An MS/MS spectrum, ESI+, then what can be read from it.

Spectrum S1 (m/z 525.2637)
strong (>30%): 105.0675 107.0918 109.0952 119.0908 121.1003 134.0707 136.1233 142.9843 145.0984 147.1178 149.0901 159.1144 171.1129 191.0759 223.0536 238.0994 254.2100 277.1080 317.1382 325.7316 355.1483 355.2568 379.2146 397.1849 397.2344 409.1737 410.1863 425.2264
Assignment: Fragments with one fitting formula: 147.1178 C11H15+, 134.0707 C7H8N3+. Observed at 1763 s.

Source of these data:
Listed for the study as a whole: rat, mouse
MS platform: 6530 QTOF/MS
Preparation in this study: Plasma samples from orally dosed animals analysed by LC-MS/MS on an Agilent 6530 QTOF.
Time: 1 h
Material: plasma
Title: sildenafil oral dosing in vivo data at rat, mouse
Keywords: sildenafil, in vivo, oral dosing, rat, mouse
MassIVE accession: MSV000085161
